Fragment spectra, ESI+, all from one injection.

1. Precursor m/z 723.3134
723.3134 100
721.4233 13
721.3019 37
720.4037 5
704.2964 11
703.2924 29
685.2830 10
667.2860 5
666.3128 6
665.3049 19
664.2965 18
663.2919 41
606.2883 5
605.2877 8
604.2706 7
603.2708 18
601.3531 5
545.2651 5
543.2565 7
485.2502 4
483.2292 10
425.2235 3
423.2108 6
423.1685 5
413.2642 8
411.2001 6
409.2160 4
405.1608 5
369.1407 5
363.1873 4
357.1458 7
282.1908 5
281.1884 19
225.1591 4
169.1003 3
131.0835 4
Mass differences fit C2H4O2 to 663.2919. Retention time: 6.6 min.

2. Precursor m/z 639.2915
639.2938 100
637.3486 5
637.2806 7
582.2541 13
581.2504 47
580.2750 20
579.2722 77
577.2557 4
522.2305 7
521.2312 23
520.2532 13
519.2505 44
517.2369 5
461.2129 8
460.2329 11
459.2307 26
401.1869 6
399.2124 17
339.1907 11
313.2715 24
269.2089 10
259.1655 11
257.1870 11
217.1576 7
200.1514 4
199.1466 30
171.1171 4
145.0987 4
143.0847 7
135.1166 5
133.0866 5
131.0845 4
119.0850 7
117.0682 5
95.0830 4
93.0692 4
Mass differences fit C2H4O2 to 579.2722, C6H12O6 to 459.2307. Small ions: 135.1166 C10H15+, 133.0866 C6H13O3+. Retention time: 6.6 min.

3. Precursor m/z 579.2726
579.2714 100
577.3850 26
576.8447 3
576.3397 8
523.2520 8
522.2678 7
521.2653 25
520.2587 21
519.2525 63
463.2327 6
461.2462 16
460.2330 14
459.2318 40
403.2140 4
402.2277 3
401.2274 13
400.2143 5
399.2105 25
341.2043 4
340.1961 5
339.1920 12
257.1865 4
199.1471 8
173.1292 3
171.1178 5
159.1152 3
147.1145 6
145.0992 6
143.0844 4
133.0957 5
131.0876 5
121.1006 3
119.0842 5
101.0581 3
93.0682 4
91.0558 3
Mass differences fit C2H4O2 to 519.2525, C6H12O6 to 399.2105. Small ions: 171.1178 C13H15+. Retention time: 6.6 min.

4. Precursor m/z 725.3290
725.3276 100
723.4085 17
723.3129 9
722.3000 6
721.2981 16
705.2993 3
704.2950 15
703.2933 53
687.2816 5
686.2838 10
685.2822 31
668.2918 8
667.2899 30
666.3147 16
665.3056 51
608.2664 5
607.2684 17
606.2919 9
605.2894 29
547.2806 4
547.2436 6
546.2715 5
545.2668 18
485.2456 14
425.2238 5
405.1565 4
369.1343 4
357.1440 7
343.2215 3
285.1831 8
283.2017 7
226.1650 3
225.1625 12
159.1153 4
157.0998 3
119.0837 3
Mass differences fit C2H4O2 to 665.3056, C6H12O6 to 545.2668. Retention time: 6.8 min.

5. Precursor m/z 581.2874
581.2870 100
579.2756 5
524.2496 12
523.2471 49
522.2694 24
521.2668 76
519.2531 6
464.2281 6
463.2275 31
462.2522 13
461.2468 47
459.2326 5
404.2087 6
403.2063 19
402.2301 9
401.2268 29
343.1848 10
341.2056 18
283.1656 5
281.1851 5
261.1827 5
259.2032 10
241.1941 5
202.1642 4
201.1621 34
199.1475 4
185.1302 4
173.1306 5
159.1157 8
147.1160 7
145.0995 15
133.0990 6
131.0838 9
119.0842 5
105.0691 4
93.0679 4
Mass differences fit C2H4O2 to 521.2668, C6H12O6 to 401.2268. Retention time: 6.8 min.

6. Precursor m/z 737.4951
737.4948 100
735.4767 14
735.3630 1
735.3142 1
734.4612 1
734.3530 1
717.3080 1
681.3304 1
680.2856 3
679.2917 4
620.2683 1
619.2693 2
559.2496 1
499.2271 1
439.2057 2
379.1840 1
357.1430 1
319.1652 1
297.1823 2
Formula candidates: C38H74O11P+ 0.10. Retention time: 6.8 min.

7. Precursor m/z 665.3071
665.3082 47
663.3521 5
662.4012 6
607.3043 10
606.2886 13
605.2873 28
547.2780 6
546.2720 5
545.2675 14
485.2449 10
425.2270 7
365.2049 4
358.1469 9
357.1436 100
Mass differences fit C2H4O2 to 605.2873, C6H12O6 to 485.2449. Retention time: 6.8 min.

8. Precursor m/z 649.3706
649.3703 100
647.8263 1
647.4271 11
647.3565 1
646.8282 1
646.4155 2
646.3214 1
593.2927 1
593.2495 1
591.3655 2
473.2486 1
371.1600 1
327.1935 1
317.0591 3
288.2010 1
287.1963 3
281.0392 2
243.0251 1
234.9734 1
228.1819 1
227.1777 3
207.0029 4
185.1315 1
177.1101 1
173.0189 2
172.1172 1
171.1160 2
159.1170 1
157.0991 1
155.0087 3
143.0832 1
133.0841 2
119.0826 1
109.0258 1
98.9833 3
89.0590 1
Small ions: 159.1170 C12H15+, 89.0590 C4H9O2+. Retention time: 6.9 min.

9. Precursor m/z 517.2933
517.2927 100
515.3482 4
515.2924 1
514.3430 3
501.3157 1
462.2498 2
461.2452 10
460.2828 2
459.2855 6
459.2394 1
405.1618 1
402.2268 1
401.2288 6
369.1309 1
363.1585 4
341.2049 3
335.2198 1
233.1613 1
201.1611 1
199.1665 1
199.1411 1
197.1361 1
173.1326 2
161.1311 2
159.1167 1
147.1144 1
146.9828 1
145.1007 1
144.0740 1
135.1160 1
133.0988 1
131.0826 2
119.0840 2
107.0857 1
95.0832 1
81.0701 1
Small ions: 173.1326 C13H17+, 159.1167 C12H15+, 145.1007 C11H13+, 107.0857 C8H11+, 81.0701 C6H9+. Retention time: 6.9 min.

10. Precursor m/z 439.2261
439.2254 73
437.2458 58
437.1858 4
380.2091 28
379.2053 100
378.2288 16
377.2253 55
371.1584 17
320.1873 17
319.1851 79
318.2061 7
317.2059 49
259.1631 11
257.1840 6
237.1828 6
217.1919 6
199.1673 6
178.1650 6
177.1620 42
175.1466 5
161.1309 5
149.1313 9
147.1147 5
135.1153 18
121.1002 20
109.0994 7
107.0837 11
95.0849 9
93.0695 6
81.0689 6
Mass differences fit C2H4O2 to 379.2053, C6H12O6 to 259.1631. Small ions: 93.0695 C7H9+. Retention time: 6.9 min.

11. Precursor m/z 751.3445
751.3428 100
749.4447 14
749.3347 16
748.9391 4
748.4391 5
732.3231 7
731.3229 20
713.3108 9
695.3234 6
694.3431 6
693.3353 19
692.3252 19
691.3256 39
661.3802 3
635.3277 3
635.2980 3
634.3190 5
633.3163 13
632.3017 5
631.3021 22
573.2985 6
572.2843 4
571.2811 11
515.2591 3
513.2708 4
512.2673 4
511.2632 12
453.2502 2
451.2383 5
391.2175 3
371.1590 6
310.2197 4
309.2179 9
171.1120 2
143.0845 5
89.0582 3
Mass differences fit C2H4O2 to 691.3256, C6H12O6 to 571.2811. Retention time: 6.9 min.

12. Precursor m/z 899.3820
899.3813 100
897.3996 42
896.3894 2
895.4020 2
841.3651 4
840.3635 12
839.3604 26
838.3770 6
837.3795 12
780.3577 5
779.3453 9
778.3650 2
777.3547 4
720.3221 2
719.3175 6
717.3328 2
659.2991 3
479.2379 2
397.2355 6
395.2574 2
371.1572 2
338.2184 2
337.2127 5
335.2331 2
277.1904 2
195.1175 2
Mass differences fit C2H4O2 to 839.3604, C6H12O6 to 719.3175. Retention time: 7.0 min.

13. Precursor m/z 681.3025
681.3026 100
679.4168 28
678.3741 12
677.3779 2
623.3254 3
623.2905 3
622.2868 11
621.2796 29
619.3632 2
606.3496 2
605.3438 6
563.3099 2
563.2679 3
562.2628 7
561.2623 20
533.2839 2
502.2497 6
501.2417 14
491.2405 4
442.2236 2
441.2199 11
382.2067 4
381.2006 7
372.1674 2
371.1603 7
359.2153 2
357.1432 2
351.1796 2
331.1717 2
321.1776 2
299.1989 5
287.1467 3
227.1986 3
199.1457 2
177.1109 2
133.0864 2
Mass differences fit C2H4O2 to 621.2796, C6H12O6 to 501.2417. Retention time: 7.0 min.

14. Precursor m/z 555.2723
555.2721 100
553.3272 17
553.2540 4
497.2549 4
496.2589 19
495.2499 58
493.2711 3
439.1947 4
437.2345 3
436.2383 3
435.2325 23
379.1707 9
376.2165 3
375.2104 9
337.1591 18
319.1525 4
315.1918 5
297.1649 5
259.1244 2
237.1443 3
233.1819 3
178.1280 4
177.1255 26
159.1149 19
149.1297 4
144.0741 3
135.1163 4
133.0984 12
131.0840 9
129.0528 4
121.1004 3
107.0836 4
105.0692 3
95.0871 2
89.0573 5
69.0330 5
Mass differences fit C2H4O2 to 495.2499, C6H12O6 to 375.2104. Retention time: 7.0 min.

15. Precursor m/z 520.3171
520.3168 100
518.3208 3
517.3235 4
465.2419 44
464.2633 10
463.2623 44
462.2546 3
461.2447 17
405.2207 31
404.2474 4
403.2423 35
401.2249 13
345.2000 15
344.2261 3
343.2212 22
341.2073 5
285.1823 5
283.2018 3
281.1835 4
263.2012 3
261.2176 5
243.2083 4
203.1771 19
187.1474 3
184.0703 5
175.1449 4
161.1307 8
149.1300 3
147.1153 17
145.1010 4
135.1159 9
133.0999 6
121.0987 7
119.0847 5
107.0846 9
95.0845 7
Mass differences fit C3H9N to 461.2447. Small ions: 145.1010 C11H13+. Retention time: 7.1 min.

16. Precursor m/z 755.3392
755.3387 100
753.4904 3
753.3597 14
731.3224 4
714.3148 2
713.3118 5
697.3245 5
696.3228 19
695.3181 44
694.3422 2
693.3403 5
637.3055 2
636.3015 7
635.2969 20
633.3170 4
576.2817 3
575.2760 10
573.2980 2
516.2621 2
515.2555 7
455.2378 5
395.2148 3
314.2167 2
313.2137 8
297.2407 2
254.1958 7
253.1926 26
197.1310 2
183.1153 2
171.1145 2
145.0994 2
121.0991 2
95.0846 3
Mass differences fit C2H4O2 to 695.3181, C6H12O6 to 575.2760. Retention time: 7.2 min.

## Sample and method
Organism or sample type: Homo sapiens
Acquired on: maXis
Preparation in this study: C18 reversed-phase UPLC coupled to Bruker Daltonics maXis Impact QTOF mass spectrometer.
Study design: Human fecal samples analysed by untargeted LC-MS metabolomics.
Material: feces
Method: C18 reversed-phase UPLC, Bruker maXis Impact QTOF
Study: ONR - Human- QTOF
Keywords: human, fecal
